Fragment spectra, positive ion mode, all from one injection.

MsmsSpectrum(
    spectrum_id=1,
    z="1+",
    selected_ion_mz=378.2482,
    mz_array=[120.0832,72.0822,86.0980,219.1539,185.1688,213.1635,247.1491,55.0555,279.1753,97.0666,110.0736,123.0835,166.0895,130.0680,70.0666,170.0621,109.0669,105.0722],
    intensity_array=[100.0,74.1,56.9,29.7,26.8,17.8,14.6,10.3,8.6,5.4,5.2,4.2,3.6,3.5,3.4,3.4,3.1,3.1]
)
Composition C18H36NO7+; not identified further. A better scan would help confirm this. Much of the strong signal is not assigned to this ion. It comes off at 266 s.

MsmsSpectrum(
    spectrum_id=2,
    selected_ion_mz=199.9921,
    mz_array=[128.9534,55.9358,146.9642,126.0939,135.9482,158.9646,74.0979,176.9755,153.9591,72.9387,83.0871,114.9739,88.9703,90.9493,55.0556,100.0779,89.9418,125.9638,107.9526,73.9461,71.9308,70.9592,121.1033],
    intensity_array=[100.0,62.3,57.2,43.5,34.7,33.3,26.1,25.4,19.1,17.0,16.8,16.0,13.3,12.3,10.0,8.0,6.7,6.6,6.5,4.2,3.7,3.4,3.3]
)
Reads as inorganic or metal-containing ion. Estimated probability 0.80. It comes off at 295 s.

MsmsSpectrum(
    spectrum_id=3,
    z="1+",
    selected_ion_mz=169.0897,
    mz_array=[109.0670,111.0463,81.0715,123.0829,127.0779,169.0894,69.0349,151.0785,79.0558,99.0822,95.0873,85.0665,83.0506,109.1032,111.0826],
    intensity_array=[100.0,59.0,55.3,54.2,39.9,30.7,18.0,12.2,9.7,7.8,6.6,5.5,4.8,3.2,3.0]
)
Mass differences fit H2O to 151.0785, C2H2O to 127.0779. No formula scored well. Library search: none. It comes off at 243 s.

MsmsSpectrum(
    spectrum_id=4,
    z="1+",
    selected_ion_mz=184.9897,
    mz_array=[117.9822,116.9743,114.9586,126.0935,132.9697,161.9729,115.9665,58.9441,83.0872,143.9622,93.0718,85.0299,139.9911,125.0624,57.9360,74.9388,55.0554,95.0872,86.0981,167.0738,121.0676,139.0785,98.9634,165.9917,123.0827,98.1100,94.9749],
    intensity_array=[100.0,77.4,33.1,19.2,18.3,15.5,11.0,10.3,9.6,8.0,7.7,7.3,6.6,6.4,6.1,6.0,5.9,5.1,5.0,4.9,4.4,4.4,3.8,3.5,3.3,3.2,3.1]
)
Reads as inorganic or metal-containing ion. Estimated probability 0.80. It comes off at 227 s.

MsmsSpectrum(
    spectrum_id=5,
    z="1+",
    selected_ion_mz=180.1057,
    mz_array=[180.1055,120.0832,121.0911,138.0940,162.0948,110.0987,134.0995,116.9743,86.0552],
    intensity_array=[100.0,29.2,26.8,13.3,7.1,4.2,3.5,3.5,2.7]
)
Mass differences fit H2O to 162.0948, C2H2O to 138.0940, CH2O2 to 134.0995. No formula scored well. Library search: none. It comes off at 279 s.

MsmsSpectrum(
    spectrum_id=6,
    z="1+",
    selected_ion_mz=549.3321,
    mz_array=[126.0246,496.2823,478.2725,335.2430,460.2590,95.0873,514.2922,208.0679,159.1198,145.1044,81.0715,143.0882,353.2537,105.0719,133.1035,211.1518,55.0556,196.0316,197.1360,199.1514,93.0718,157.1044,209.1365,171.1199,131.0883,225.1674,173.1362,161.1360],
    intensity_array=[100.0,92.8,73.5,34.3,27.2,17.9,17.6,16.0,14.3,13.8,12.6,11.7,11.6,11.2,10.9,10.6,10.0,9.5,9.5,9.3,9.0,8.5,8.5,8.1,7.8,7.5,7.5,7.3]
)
Candidate ion formulas, none certain: C25H49N4O7S+ (65% of fragment height). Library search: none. It comes off at 282 s.

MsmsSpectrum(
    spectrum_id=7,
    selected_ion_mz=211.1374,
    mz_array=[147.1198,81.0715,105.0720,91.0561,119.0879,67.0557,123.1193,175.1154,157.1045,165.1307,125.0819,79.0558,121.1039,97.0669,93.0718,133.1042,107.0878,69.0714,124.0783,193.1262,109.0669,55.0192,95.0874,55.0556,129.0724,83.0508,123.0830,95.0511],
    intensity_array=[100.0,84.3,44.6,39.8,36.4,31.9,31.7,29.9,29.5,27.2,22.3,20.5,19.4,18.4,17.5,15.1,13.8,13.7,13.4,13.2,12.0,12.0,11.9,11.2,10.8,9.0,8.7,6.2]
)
Mass differences fit H2O to 193.1262, 2 H2O to 175.1154, CH2O2 to 165.1307, 3 H2O to 157.1045. No formula scored well. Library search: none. It comes off at 278 s.

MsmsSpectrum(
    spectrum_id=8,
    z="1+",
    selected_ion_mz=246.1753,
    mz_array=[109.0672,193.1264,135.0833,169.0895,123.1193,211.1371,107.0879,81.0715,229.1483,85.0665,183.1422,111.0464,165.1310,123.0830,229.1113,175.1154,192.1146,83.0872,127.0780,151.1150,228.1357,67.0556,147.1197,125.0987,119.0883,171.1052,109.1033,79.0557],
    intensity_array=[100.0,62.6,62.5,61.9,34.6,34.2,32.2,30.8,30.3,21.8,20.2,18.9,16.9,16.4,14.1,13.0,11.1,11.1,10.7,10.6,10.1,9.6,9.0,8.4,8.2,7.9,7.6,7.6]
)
Mass differences fit NH3 to 229.1483, H2O + NH3 to 211.1371. No formula scored well. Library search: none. It comes off at 289 s.

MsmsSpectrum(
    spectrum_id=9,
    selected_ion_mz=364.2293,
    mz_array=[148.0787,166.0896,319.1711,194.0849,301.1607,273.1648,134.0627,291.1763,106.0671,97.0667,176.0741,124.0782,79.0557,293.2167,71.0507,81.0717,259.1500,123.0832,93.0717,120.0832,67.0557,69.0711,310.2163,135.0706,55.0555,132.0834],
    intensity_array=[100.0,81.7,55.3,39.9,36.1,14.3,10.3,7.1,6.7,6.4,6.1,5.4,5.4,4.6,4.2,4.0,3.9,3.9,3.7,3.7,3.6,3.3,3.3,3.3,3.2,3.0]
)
Mass differences fit C2H7N to 319.1711, C3H9NO2 to 273.1648. No formula scored well. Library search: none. It comes off at 288 s.

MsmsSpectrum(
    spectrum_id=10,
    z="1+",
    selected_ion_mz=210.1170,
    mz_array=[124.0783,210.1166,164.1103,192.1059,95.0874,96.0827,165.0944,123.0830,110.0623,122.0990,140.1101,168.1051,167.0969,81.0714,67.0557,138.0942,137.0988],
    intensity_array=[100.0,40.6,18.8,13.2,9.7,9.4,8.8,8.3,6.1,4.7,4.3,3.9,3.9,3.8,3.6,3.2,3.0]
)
Mass differences fit H2O to 192.1059, CH2O2 to 164.1103. No formula scored well. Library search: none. It comes off at 280 s.

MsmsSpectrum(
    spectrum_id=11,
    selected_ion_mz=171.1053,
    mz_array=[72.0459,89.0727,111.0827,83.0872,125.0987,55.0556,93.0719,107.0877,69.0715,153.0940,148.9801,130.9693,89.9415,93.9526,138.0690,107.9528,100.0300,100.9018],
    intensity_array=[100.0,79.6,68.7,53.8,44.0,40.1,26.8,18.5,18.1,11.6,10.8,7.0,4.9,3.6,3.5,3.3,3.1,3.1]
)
Mass differences fit H2O to 153.0940, CH2O2 to 125.0987. No formula scored well. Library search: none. It comes off at 264 s.

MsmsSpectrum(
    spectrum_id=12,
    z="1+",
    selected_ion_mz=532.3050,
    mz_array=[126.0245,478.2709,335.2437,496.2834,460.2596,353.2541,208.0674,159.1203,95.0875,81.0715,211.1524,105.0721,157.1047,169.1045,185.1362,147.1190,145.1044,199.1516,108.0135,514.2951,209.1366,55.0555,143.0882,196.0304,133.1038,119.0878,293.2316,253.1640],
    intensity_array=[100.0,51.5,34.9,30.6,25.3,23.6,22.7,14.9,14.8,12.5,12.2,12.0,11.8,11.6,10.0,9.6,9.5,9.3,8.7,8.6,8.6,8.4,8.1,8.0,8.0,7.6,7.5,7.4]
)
Mass differences fit 2 H2O to 496.2834. Candidate ion formulas, none certain: C25H46N3O7S+ (71% of fragment height). The first would be C25H45N3O7S as [M+H]+. If C25H46N3O7S+: main product ions: 514.2951 C25H44N3O6S+, 496.2834 C25H42N3O5S+, 353.2541 C17H37O7+, 335.2437 C17H35O6+, 293.2316 C15H33O5+, 253.1640 C11H25O6+, 199.1516 C12H23S+, 185.1362 C11H21S+, 169.1045 C10H17S+, 159.1203 C9H19S+, 157.1047 C9H17S+, 145.1044 C8H17S+, 143.0882 C8H15S+, 133.1038 C7H17S+. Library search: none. It comes off at 281 s.

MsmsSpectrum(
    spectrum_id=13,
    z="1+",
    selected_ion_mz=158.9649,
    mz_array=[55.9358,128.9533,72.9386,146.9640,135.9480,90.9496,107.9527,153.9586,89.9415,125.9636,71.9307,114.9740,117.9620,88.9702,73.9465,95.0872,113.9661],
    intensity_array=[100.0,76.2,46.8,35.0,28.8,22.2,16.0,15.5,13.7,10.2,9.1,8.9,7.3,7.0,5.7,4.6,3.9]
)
Reads as inorganic or metal-containing ion. Estimated probability 0.80. It comes off at 263 s.

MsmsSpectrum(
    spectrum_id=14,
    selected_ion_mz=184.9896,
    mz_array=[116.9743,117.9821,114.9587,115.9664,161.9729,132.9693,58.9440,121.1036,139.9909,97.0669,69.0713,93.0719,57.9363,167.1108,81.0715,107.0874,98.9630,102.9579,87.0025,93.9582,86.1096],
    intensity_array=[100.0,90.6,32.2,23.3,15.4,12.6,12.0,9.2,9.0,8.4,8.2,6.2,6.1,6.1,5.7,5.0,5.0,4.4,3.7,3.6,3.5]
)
Reads as inorganic or metal-containing ion. Estimated probability 0.80. It comes off at 296 s.

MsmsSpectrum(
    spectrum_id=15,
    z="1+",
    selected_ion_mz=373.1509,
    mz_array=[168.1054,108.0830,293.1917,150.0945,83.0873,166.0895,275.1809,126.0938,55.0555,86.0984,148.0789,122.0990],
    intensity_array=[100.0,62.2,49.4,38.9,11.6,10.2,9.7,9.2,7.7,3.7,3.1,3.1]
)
Best ion formula, uncertain: C17H26NO6S+. What was isolated is the M+1 isotope of that ion. It comes off at 272 s.

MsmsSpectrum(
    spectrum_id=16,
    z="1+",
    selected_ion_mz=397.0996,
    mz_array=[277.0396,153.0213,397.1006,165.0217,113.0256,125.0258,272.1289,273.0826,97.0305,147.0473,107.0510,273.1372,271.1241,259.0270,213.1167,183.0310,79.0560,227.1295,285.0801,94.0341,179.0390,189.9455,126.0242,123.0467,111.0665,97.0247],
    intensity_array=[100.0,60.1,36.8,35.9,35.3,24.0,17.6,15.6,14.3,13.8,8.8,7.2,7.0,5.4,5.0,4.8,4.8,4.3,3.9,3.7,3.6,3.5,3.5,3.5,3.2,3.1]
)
Candidate ion formulas, none certain: C16H21N4O4S2+ (76% of fragment height). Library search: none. It comes off at 301 s.

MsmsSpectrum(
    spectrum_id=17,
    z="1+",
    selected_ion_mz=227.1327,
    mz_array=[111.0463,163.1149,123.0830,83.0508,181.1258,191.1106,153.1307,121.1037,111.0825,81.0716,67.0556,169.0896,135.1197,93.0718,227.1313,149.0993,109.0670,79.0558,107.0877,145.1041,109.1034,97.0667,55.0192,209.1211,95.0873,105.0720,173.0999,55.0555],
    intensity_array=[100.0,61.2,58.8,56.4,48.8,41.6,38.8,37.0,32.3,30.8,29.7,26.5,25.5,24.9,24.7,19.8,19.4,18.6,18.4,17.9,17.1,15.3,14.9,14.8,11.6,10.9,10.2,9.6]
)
Mass differences fit H2O to 209.1211, 2 H2O to 191.1106, 3 H2O to 173.0999. No formula scored well. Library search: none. It comes off at 292 s.

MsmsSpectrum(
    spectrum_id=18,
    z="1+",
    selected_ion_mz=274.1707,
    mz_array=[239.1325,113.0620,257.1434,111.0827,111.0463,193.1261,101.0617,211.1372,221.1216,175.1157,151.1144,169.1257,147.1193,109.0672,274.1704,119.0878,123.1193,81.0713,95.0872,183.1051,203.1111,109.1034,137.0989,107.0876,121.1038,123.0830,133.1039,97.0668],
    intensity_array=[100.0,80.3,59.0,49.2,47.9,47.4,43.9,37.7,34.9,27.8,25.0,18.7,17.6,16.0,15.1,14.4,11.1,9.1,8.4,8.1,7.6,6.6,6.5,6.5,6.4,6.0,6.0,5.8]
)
Mass differences fit NH3 to 257.1434, H2O + NH3 to 239.1325. No formula scored well. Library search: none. It comes off at 280 s.

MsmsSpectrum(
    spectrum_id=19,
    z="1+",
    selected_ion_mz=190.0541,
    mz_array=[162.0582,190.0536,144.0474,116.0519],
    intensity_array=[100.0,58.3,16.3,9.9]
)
C7H12NO3S+; most likely C7H11NO3S as [M+H]+. No structure assigned. Estimated probability 0.86. It comes off at 281 s.
Fragment ions: 190.0536 C7H12NO3S+ (precursor); 162.0582 C6H12NO2S+ loss of CO; 144.0474 C6H10NOS+ loss of CH2O2; 116.0519 C5H10NS+ loss of C2H2O3
Chance of each structure for C7H11NO3S [M+H]+: CC(NC1CCSC1=O)C(=O)O: 0.17; something else: 0.83

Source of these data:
Organism or sample type: Mus musculus
Mass spectrometer: Q Exactive
Study: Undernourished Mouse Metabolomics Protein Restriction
